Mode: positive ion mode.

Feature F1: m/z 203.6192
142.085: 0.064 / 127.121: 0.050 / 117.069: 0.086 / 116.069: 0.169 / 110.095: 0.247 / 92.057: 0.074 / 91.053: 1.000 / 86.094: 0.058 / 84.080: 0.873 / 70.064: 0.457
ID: Not annotated. Retention 2.9 min.

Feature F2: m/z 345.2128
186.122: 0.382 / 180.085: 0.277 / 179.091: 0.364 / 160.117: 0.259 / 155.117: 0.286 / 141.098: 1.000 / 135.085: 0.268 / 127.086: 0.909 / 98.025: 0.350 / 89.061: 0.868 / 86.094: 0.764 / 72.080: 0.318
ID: Best ion formula, uncertain: C15H29N4O5+. The call may need more than this one scan. Retention 3.0 min.

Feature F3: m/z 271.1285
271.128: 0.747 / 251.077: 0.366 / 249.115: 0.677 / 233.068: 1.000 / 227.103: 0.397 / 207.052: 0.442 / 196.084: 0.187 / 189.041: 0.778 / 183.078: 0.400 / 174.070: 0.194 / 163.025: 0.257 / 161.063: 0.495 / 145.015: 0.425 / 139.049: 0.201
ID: Likely calcium adduct ion: CaC9H24N2O3Na+. Retention 3.4 min.

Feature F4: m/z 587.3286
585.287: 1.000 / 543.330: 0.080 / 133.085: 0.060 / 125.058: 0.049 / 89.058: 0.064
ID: The ion is C26H51O14+. A better scan would help confirm this. Some main peaks are unassigned, so the spectrum may be mixed. Retention 3.5 min.

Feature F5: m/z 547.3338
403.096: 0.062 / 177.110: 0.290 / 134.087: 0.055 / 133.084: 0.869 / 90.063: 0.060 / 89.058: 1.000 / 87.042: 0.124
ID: [M+H]+ of C24H50O13, probably dodecaethylene glycol, OCCOCCOCCOCCOCCOCCOCCOCCOCCOCCOCCOCCO. Likely class: Organooxygen compounds. Retention 3.5 min.
Chance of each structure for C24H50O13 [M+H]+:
  0.83 dodecaethylene glycol, OCCOCCOCCOCCOCCOCCOCCOCCOCCOCCOCCOCCO
  0.17 not listed

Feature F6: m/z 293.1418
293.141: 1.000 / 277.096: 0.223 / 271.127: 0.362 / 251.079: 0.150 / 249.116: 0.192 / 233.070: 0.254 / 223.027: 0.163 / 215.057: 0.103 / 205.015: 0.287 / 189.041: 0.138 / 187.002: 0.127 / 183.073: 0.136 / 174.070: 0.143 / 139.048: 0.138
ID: Likely calcium adduct ion: CaC15H25O3+. Retention 3.5 min.

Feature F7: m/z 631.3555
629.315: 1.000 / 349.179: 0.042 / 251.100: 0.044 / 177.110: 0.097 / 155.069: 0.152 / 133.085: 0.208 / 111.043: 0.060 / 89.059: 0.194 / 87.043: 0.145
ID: Best ion formula, uncertain: C28H55O15+. A better scan would help confirm this. Retention 3.6 min.

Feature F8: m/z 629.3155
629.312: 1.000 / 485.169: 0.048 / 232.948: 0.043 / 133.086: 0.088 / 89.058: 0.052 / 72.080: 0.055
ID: Best ion formula, uncertain: C26H54KO14+. Another ion of the same compound would help confirm this. Retention 3.6 min.

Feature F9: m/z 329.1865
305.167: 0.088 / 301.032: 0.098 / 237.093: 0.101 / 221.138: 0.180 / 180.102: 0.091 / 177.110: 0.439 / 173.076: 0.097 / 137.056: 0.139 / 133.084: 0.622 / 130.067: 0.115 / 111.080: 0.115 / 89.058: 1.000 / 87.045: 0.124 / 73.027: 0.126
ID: Fragments with one fitting formula: 111.080 C7H11O+, 89.058 C4H9O2+, 73.027 C3H5O2+. Commonly read as 89.058 (polyethylene glycol unit), though other structures fit. Retention 3.7 min.

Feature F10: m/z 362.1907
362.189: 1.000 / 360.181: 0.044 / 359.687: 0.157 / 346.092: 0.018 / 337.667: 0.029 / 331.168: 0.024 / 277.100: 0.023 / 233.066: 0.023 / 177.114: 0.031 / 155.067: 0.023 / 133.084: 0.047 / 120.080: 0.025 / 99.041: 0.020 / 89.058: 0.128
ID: Fragments with one fitting formula: 120.080 C8H10N+, 89.058 C4H9O2+. Commonly read as 120.080 (phenylalanine immonium), 89.058 (polyethylene glycol unit), though other structures fit. Retention 3.7 min.

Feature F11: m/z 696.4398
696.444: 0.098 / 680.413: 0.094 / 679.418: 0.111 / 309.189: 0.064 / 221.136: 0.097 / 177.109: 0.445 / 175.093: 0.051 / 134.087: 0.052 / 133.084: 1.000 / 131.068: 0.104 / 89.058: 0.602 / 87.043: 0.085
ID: [M+NH4]+ of C30H62O16, probably HO-PEG15-OH, OCCOCCOCCOCCOCCOCCOCCOCCOCCOCCOCCOCCOCCOCCOCCO. Likely class: Organooxygen compounds. Retention 3.7 min.
Chance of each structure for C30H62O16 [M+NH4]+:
  0.72 HO-PEG15-OH, OCCOCCOCCOCCOCCOCCOCCOCCOCCOCCOCCOCCOCCOCCOCCO
  0.28 not listed

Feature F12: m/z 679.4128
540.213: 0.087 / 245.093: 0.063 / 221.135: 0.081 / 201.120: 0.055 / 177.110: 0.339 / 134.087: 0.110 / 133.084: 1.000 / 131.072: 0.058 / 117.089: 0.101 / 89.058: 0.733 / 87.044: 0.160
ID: Main product ions: 177.110 C8H17O4+, 133.084 C6H13O3+, 89.058 C4H9O2+. [M+H]+ of C30H62O16; best candidate, uncertain: HO-PEG15-OH, OCCOCCOCCOCCOCCOCCOCCOCCOCCOCCOCCOCCOCCOCCOCCO. Likely class: Organooxygen compounds. Retention 3.7 min.
Chance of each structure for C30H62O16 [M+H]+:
  0.67 HO-PEG15-OH, OCCOCCOCCOCCOCCOCCOCCOCCOCCOCCOCCOCCOCCOCCOCCO
  0.33 not listed

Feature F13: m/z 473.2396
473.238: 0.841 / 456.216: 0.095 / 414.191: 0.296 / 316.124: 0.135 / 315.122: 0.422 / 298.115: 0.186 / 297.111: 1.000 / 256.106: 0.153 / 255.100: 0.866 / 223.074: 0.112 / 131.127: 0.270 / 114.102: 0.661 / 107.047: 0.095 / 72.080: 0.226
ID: Fragments with one fitting formula: 131.127 C5H15N4+, 72.080 C4H10N+. Tentative formulas, best first: C24H33N4O6+ (85% of fragment height); C21H37N4O6S+ (90% of fragment height). Retention 3.7 min.

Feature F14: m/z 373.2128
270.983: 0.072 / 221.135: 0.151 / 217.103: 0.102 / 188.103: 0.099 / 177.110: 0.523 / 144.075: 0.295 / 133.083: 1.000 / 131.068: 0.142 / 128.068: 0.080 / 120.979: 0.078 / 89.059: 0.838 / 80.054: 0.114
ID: Likely magnesium adduct ion: MgC17H35NO4S+. Retention 3.8 min.

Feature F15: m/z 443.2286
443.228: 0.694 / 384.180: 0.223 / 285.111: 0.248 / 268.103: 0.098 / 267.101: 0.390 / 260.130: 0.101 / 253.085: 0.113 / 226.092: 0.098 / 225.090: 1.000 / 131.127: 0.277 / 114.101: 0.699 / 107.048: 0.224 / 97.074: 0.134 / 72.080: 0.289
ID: Fragments with one fitting formula: 131.127 C5H15N4+, 72.080 C4H10N+. Tentative formulas, best first: C20H35N4O5S+ (91% of fragment height). Retention 3.8 min.

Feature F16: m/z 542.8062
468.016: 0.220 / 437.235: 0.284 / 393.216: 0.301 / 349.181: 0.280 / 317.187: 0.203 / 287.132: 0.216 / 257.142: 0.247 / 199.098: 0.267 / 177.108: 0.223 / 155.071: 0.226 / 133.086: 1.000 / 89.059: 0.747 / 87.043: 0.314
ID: Fragments with one fitting formula: 89.059 C4H9O2+, 87.043 C4H7O2+. Commonly read as 89.059 (polyethylene glycol unit), though other structures fit. Retention 3.8 min.

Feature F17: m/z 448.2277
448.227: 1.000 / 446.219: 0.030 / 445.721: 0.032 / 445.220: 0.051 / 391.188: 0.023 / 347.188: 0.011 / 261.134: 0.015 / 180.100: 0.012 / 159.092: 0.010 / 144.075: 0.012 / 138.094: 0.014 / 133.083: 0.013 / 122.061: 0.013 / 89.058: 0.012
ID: Fragments with one fitting formula: 144.075 C5H10N3O2+, 89.058 C4H9O2+. Commonly read as 89.058 (polyethylene glycol unit), though other structures fit. Retention 3.9 min.

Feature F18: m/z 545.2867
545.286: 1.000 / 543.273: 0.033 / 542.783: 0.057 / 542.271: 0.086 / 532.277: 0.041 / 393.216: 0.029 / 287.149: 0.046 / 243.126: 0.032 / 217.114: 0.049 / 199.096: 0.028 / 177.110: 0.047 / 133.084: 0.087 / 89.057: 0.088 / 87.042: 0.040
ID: Fragments with one fitting formula: 89.057 C4H9O2+, 87.042 C4H7O2+. Commonly read as 89.057 (polyethylene glycol unit), though other structures fit. Retention 3.9 min.

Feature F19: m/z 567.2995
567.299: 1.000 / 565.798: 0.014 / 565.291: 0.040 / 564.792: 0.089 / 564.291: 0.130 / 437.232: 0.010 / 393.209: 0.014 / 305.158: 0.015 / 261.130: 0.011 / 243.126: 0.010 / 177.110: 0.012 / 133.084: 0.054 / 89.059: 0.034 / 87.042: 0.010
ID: Fragments with one fitting formula: 89.059 C4H9O2+, 87.042 C4H7O2+. Commonly read as 89.059 (polyethylene glycol unit), though other structures fit. Retention 3.9 min.

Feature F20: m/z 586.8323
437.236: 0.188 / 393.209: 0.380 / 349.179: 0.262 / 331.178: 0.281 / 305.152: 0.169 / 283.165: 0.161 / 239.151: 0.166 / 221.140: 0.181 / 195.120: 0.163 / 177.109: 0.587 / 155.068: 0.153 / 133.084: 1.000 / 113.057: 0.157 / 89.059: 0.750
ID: Fragments with one fitting formula: 89.059 C4H9O2+. Commonly read as 89.059 (polyethylene glycol unit), though other structures fit. Retention 3.9 min.

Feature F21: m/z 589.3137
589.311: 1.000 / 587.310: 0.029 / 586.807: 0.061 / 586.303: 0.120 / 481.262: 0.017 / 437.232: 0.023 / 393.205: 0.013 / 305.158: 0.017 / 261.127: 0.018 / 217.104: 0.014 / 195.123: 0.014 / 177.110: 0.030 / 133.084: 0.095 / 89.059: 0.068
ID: Fragments with one fitting formula: 89.059 C4H9O2+. Commonly read as 89.059 (polyethylene glycol unit), though other structures fit. Retention 3.9 min.

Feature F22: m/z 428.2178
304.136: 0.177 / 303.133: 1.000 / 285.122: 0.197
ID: Best ion formula, uncertain: C23H30N3O5+. Retention 3.9 min.

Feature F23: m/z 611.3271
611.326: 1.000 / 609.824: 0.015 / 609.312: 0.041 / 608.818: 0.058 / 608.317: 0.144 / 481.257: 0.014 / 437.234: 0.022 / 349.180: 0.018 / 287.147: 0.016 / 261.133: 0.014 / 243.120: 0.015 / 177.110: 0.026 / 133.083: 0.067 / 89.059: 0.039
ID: Fragments with one fitting formula: 89.059 C4H9O2+. Commonly read as 89.059 (polyethylene glycol unit), though other structures fit. Retention 4.0 min.

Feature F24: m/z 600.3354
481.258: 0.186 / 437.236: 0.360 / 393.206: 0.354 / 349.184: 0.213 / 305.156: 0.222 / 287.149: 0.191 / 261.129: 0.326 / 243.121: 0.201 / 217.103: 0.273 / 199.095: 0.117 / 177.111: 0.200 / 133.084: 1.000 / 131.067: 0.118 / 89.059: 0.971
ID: Fragments with one fitting formula: 89.059 C4H9O2+. Commonly read as 89.059 (polyethylene glycol unit), though other structures fit. Retention 4.0 min.

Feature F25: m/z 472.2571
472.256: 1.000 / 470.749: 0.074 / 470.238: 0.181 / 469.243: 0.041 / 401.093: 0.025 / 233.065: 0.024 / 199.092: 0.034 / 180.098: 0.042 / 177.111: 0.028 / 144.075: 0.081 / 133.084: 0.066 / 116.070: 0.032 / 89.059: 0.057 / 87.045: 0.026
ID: Fragments with one fitting formula: 116.070 C5H10NO2+, 89.059 C4H9O2+. Commonly read as 89.059 (polyethylene glycol unit), though other structures fit. Retention 4.0 min.

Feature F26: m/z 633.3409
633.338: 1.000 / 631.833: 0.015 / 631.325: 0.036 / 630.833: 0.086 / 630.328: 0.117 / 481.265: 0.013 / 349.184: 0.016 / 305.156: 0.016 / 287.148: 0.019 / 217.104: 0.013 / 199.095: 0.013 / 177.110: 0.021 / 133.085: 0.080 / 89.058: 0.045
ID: Fragments with one fitting formula: 89.058 C4H9O2+. Commonly read as 89.058 (polyethylene glycol unit), though other structures fit. Retention 4.0 min.

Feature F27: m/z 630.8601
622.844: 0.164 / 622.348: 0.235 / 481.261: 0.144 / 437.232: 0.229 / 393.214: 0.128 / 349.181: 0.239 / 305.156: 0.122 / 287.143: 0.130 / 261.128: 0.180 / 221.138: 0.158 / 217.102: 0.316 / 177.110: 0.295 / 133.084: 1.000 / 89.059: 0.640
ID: Fragments with one fitting formula: 89.059 C4H9O2+. Commonly read as 89.059 (polyethylene glycol unit), though other structures fit. Retention 4.0 min.

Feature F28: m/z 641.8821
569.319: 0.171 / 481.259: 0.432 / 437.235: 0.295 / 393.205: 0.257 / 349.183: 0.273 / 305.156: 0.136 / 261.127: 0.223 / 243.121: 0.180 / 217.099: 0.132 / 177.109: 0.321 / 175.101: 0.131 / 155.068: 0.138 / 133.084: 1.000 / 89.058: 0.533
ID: Fragments with one fitting formula: 89.058 C4H9O2+. Commonly read as 89.058 (polyethylene glycol unit), though other structures fit. Retention 4.0 min.

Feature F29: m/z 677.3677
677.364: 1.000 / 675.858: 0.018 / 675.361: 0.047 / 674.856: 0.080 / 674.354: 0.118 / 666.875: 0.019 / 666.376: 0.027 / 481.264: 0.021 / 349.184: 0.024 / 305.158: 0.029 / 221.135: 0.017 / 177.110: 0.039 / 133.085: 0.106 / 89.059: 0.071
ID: Fragments with one fitting formula: 89.059 C4H9O2+. Commonly read as 89.059 (polyethylene glycol unit), though other structures fit. Retention 4.0 min.

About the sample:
Source: Homo sapiens
Mass spectrometer: maXis
Preparation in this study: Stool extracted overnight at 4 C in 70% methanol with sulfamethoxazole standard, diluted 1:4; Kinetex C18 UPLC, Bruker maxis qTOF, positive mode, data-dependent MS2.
Clinical group: Crohn's disease
Material: feces
Title: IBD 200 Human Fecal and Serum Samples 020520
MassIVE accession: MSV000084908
